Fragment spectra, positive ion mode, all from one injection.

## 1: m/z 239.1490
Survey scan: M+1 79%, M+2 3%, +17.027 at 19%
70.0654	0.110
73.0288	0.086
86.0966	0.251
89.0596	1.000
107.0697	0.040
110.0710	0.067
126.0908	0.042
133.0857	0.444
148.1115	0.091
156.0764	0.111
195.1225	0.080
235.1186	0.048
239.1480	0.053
By mass alone: 156.0764 C6H10N3O2+, 110.0710 C5H8N3+, 89.0596 C4H9O2+, 86.0966 C5H12N+, 70.0654 C4H8N+. Often a marker: 89.0596 (polyethylene glycol unit), 86.0966 (leucine or isoleucine immonium); isomers are possible. Retention 4.7 min. Energy setting: 30.

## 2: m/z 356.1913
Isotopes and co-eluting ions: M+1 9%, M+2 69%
70.0656	0.886
72.0812	0.158
84.0446	0.245
84.0808	0.191
86.0965	0.371
90.0546	0.183
91.0570	0.159
103.0390	0.318 [C4H7O3+]
129.1016	0.229
141.1024	0.117
181.0963	0.122
211.1075	0.662
229.1545	0.270
265.1284	0.307 [C11H21O7+ (loss of C3H9NO2)]
268.1298	0.192 [C14H20O5+•]
311.1327	0.273 [C12H23O9+ (loss of C2H7N)]
346.3423	0.112
356.1910	1.000 [C14H30NO9+ (precursor)]
Ion formula probably C14H30NO9+. The call may need more than this one scan. Retention 4.7 min. Energy setting: 30.

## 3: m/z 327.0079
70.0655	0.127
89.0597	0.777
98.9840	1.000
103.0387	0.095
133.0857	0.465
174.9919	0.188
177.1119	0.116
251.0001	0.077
By mass alone: 103.0387 C4H7O3+, 89.0597 C4H9O2+, 70.0655 C4H8N+. Often a marker: 89.0597 (polyethylene glycol unit); isomers are possible. The spectrum may be mixed. Retention 5.3 min. Energy setting: 30.

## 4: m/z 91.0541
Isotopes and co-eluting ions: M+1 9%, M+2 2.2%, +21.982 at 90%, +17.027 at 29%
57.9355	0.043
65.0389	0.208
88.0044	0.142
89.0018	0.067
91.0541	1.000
Ion formula probably C7H7+. This scan alone may not settle the call. Retention 4.8 min. Energy setting: 30.

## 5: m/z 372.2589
70.0655	0.083
87.0440	0.176 [C4H7O2+]
89.0597	0.424 [C4H9O2+]
91.0573	0.156
103.0389	1.000 [C4H7O3+]
111.0437	0.082 [C6H7O2+]
129.0547	0.074 [C6H9O3+]
133.0857	0.354
139.0388	0.269 [C7H7O3+]
140.0418	0.120
147.0654	0.251 [C6H11O4+]
177.1122	0.086 [C8H17O4+]
235.1184	0.082
327.2011	0.644 [C14H31O8+ (loss of C2H7N)]
337.1497	0.217
355.1583	0.127
356.0701	0.080
372.2602	0.293 [C16H38NO8+ (precursor)]
Ion formula probably C16H38NO8+. The spectrum may be mixed. Retention 5.0 min. Energy setting: 30.

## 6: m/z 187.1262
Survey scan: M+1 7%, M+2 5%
55.9350	0.040
83.0857	0.236 [C6H11+]
88.0215	1.000 [C3H6NS+ (loss of C6H13N)]
105.0480	0.051 [C3H9N2S+ (loss of C6H10)]
146.0602	0.050
187.1262	0.430 [C9H19N2S+ (precursor)]
[M+H]+ of C9H18N2S; a weak lead is 3-cyclohexyl-1,1-dimethylthiourea, CN(C)C(=S)NC1CCCCC1 or something close to it. Retention 4.9 min. Energy setting: 30.
Candidates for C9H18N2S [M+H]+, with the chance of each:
  47% 3-cyclohexyl-1,1-dimethylthiourea, CN(C)C(=S)NC1CCCCC1
  53% not listed

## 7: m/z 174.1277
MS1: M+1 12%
57.0701	0.011 [C4H9+]
69.0334	0.009
75.9719	0.009
86.0060	0.015
87.0438	0.016
88.0216	0.025
118.0650	0.061 [C8H8N+ (loss of C4H8)]
126.1292	0.009
130.0314	0.017
132.0805	0.185 [C9H10N+ (loss of C3H6)]
144.0807	0.014 [C10H10N+ (loss of C2H6)]
145.0883	0.039 [C10H11N+•]
158.0964	0.016 [C11H12N+ (loss of CH4)]
159.1042	0.053 [C11H13N+•]
174.1274	1.000 [C12H16N+ (precursor)]
Tentatively 2,2,4-Trimethyl-1,2-dihydroquinoline, CC1=CC(C)(C)Nc2ccccc21 (C12H15N, [M+H]+). Likely class: Quinolines and derivatives. Retention 4.8 min. Energy setting: 30.
Candidates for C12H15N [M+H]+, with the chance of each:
  65% 2,2,4-Trimethyl-1,2-dihydroquinoline, CC1=CC(C)(C)Nc2ccccc21
  35% not listed

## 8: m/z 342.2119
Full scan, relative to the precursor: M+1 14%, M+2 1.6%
70.0655	0.081
85.0285	0.073 [C4H5O2+]
86.0964	0.044
87.0440	0.257 [C4H7O2+]
89.0597	0.126 [C4H9O2+]
99.0803	0.177 [C6H11O+]
103.0389	0.175 [C4H7O3+]
109.0648	0.094 [C7H9O+]
110.0709	0.046
117.0908	1.000 [C6H13O2+]
127.0752	0.384 [C7H11O2+]
131.0701	0.069 [C6H11O3+]
133.0859	0.058
163.0964	0.442 [C7H15O4+]
297.1542	0.264 [C12H25O8+ (loss of C2H7N)]
342.2100	0.141 [C14H32NO8+ (precursor)]
C14H32NO8+; most likely C14H28O8 as [M+NH4]+. No structure assigned. Retention 5.2 min. Energy setting: 30.

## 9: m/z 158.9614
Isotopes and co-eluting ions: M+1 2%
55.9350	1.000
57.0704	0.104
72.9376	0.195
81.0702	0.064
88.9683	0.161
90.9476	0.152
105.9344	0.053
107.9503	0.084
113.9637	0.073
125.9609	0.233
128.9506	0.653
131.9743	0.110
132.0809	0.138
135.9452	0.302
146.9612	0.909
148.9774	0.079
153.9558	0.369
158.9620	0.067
Reads as inorganic or metal-containing ion. Retention 4.7 min. Energy setting: 30.

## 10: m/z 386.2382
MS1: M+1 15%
68.9926	0.101
68.9964	0.082 [C3HO2+]
70.0656	0.089
86.0967	0.133
87.0440	0.157 [C4H7O2+]
89.0596	0.291 [C4H9O2+]
103.0387	0.719 [C4H7O3+]
129.1021	0.075
133.0855	0.267
147.0652	0.168 [C6H11O4+]
177.1118	0.106 [C8H17O4+]
191.0907	0.083 [C8H15O5+]
192.0640	0.077
207.1222	0.070 [C9H19O5+]
235.1167	0.073
323.1689	0.116 [C14H27O8+ (loss of C2H9NO)]
341.1803	1.000 [C14H29O9+ (loss of C2H7N)]
386.2385	0.776 [C16H36NO9+ (precursor)]
C16H36NO9+; most likely C16H32O9 as [M+NH4]+. No structure assigned. Retention 5.1 min. Energy setting: 30.

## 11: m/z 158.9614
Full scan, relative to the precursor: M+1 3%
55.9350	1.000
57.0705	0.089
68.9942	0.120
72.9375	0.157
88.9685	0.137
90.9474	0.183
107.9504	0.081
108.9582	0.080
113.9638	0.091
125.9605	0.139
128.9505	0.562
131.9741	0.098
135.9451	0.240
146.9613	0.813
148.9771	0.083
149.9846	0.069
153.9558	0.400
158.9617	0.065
Reads as inorganic or metal-containing ion. Retention 5.0 min. Energy setting: 30.

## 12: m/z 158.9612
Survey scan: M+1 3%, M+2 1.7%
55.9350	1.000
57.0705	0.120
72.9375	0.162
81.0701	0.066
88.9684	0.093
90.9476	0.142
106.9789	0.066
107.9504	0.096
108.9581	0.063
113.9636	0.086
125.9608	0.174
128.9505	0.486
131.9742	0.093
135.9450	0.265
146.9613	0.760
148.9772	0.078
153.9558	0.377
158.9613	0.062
Reads as inorganic or metal-containing ion. Retention 5.2 min. Energy setting: 30.

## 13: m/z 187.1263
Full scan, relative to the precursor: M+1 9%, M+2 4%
55.0547	0.051 [C4H7+]
83.0856	0.250 [C6H11+]
88.0215	1.000 [C3H6NS+ (loss of C6H13N)]
101.0596	0.059
170.0600	0.061
187.1260	0.432 [C9H19N2S+ (precursor)]
[M+H]+ of C9H18N2S; a weak lead is 3-cyclohexyl-1,1-dimethylthiourea, CN(C)C(=S)NC1CCCCC1 or something close to it. Retention 5.2 min. Energy setting: 30.
Candidates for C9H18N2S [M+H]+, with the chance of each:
  47% 3-cyclohexyl-1,1-dimethylthiourea, CN(C)C(=S)NC1CCCCC1
  53% not listed

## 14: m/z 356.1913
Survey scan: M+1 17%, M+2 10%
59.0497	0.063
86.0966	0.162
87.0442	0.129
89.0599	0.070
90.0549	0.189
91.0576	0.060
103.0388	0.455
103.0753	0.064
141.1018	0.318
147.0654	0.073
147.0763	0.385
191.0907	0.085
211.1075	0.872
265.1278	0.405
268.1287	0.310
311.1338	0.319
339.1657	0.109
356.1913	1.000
Composition C14H30NO9+; not identified further. This scan alone may not settle the call. Retention 5.2 min. Energy setting: 30.

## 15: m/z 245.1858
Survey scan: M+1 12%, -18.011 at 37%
69.0703	0.046 [C5H9+]
86.0965	1.000 [C5H12N+]
245.1859	0.053 [C12H25N2O3+ (precursor)]
[M+H]+ of C12H24N2O3; a weak lead is H-Leu-Ile-OH, CCC(C)C(NC(=O)C(N)CC(C)C)C(=O)O or something close to it. Likely class: Carboxylic acids and derivatives. Retention 4.9 min. Energy setting: 30.
Candidates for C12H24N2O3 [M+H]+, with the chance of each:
  6% Isoleucylisoleucine, CCC(C)C(N)C(=O)NC(C(=O)O)C(C)CC
  5% Leucylleucine, CC(C)CC(N)C(=O)NC(CC(C)C)C(=O)O
  5% H-Leu-Ile-OH, CCC(C)C(NC(=O)C(N)CC(C)C)C(=O)O
  4% H-Ile-Leu-OH, CCC(C)C(N)C(=O)NC(CC(C)C)C(=O)O
  80% not listed

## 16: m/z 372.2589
59.0496	0.064 [C3H7O+]
87.0440	0.180 [C4H7O2+]
89.0596	0.351 [C4H9O2+]
103.0388	1.000 [C4H7O3+]
103.0751	0.064 [C5H11O2+]
123.0437	0.122 [C7H7O2+]
124.0467	0.070
133.0856	0.214
139.0387	0.464 [C7H7O3+]
140.0419	0.262
147.0446	0.071 [C9H7O2+]
147.0650	0.221 [C6H11O4+]
191.0913	0.072 [C8H15O5+]
309.1540	0.073
327.2004	0.190 [C14H31O8+ (loss of C2H7N)]
337.1490	0.167
355.1596	0.178
372.2606	0.082 [C16H38NO8+ (precursor)]
C16H38NO8+; most likely C16H34O8 as [M+NH4]+. No structure assigned. This scan alone may not settle the call. The spectrum may be mixed. Retention 5.2 min. Energy setting: 30.
Candidates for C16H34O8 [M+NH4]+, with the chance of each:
  10% CCOCCOCCOCCOCCOCCOCCOCCO
  90% not listed

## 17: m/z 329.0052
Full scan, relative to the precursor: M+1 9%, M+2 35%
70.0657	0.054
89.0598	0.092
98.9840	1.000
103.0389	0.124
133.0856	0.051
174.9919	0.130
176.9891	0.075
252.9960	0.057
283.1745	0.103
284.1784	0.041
Ion formula probably C9H19Cl3O4P+. The selected precursor is its M+2 isotope peak. Retention 4.6 min. Energy setting: 30.

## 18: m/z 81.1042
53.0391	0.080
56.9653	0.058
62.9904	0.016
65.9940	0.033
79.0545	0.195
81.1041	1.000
Unassigned. Retention 4.8 min. Energy setting: 30.

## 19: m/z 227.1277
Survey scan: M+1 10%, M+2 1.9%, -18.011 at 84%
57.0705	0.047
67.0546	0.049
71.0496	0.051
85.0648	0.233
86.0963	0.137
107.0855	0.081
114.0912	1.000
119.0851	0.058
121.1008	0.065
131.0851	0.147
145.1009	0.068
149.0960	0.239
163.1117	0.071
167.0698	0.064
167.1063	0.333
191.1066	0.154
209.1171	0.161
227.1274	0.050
Neutral losses: H2O to 209.1171, 2 H2O to 191.1066, C2H4O2 to 167.1063. By mass alone: 163.1117 C11H15O+, 149.0960 C10H13O+, 121.1008 C9H13+, 119.0851 C9H11+, 107.0855 C8H11+, 86.0963 C5H12N+, 85.0648 C5H9O+, 71.0496 C4H7O+. Retention 5.2 min. Energy setting: 30.

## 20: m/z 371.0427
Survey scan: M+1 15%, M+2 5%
89.0597	0.068 [C4H9O2+]
91.0572	0.120
101.0596	0.080 [C5H9O2+]
103.0388	0.087 [C4H7O3+]
111.0438	0.079 [C6H7O2+]
123.0438	0.214 [C7H7O2+]
129.0543	0.128 [C6H9O3+]
133.0855	0.050
139.0387	1.000 [C7H7O3+]
147.0441	0.219 [C9H7O2+]
147.0648	0.215
165.0540	0.088 [C9H9O3+]
169.0492	0.041 [C8H9O4+]
203.0009	0.080 [C7H7O5S+]
291.0859	0.092 [C15H15O6+ (loss of SO3)]
327.2007	0.051
355.0678	0.072
371.0421	0.173 [C15H15O9S+ (precursor)]
C15H15O9S+; most likely C15H14O9S as [M+H]+. No structure assigned. Likely class: Flavonoids. Retention 5.0 min. Energy setting: 30.
Candidates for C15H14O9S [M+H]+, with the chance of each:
  6% Catechin 3'-sulfate, O=S(=O)(O)Oc1cc(C2Oc3cc(O)cc(O)c3CC2O)ccc1O
  4% Catechin 4'-sulfate, O=S(=O)(O)Oc1ccc(C2Oc3cc(O)cc(O)c3CC2O)cc1O
  90% not listed

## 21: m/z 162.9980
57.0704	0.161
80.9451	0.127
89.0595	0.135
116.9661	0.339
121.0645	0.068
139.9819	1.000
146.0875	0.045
Reads as inorganic or metal-containing ion. The spectrum may be mixed. Retention 5.1 min. Energy setting: 30.

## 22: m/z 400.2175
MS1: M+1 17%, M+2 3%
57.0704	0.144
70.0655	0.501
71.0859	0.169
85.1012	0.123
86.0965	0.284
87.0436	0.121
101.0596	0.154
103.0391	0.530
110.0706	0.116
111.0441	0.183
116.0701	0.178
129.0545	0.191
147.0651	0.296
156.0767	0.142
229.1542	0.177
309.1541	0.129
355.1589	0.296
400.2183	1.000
Candidate ion formulas, none certain: C16H34NO10+ (87% of fragment height); C17H30N5O6+ (94% of fragment height). Under C16H34NO10+: fragment formulas: 355.1589 C14H27O10+, 309.1541 C13H25O8+, 147.0651 C6H11O4+, 129.0545 C6H9O3+, 111.0441 C6H7O2+, 103.0391 C4H7O3+, 101.0596 C5H9O2+, 87.0436 C4H7O2+, 85.1012 C6H13+, 71.0859 C5H11+, 57.0704 C4H9+. Neutral losses: C2H7N to 355.1589, C3H9NO2 to 309.1541. Retention 5.3 min. Energy setting: 30.

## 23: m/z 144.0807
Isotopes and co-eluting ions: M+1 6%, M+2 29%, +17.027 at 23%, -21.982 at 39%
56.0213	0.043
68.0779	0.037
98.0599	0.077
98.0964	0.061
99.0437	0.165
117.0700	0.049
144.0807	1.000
Ion formula probably C10H10N+. This scan alone may not settle the call. Retention 4.8 min. Energy setting: 30.

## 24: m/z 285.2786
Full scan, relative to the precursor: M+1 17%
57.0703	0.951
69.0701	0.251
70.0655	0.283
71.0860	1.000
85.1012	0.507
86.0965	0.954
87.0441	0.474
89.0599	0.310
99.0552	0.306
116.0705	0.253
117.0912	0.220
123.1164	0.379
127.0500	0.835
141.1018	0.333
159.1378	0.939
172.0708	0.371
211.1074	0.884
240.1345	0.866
By mass alone: 159.1378 C9H19O2+, 117.0912 C6H13O2+, 89.0599 C4H9O2+, 87.0441 C4H7O2+, 85.1012 C6H13+, 71.0860 C5H11+, 70.0655 C4H8N+, 69.0701 C5H9+, 57.0703 C4H9+. Often a marker: 89.0599 (polyethylene glycol unit), 70.0655 (proline immonium); isomers are possible. Retention 4.8 min. Energy setting: 30.

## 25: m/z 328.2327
59.0496	0.060 [C3H7O+]
70.0655	0.046
87.0440	0.135 [C4H7O2+]
89.0597	0.257 [C4H9O2+]
98.9840	1.000
103.0389	0.916 [C4H7O3+]
103.0750	0.127 [C5H11O2+]
133.0859	0.142
147.0650	0.096 [C6H11O4+]
174.9922	0.161
176.9889	0.051
191.0912	0.058
252.9960	0.061
265.1282	0.194
283.1750	0.272 [C12H27O7+ (loss of C2H7N)]
293.1228	0.229
311.1331	0.148
328.2323	0.053 [C14H34NO7+ (precursor)]
Ion formula probably C14H34NO7+. The call may need more than this one scan. The spectrum may be mixed. Retention 4.8 min. Energy setting: 30.
Candidates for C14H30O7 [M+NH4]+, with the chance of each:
  26% CCC(CO)(CO)COCCOCCOCCOCCO
  74% not listed

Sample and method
Instrument: Thermo Scientific Q Exactive Plus
MassIVE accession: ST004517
